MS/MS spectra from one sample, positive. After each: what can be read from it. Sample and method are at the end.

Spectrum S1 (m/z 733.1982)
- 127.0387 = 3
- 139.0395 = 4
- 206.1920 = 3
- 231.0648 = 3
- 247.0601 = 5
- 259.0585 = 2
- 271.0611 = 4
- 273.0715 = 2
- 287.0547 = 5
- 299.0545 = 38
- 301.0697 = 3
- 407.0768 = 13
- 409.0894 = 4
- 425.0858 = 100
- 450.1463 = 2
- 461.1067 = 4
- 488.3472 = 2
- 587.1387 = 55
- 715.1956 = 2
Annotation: C34H37O18+; most likely C34H36O18 as [M+H]+. No structure assigned. Retention 4.4 min.
Assigned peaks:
  139.0395 C7H7O3+
  247.0601 C13H11O5+
  271.0611 C15H11O5+
  287.0547 C15H11O6+
  299.0545 C16H11O6+
  407.0768 C22H15O8+
  425.0858 C22H17O9+
  587.1387 C28H27O14+ (C6H10O4 lost)

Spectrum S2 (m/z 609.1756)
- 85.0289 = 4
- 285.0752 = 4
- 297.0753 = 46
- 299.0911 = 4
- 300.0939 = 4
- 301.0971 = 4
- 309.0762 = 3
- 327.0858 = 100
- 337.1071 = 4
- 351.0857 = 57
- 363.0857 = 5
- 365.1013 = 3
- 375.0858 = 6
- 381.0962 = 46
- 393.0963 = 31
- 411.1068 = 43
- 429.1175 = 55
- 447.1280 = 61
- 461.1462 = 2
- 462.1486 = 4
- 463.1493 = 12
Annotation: Ranked ion formulas (unconfirmed): C35H29O10+, score 0.54. If right, neutral C35H28O10, [M+H]+. Assuming C35H29O10+: assigned ions: 429.1175 C22H21O9+, 411.1068 C22H19O8+, 393.0963 C22H17O7+, 381.0962 C21H17O7+, 375.0858 C22H15O6+, 363.0857 C21H15O6+, 351.0857 C20H15O6+, 327.0858 C18H15O6+, 297.0753 C17H13O5+, 285.0752 C16H13O5+. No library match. Retention 4.9 min.

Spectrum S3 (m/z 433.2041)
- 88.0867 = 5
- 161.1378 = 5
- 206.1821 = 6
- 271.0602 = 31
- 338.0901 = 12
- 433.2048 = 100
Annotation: The ion is C18H34NaO10+. This ion alone may not settle the call. Retention 4.9 min.

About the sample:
Species: Anthurium andraeanum
Mass spectrometer: Orbitrap Fusion
Run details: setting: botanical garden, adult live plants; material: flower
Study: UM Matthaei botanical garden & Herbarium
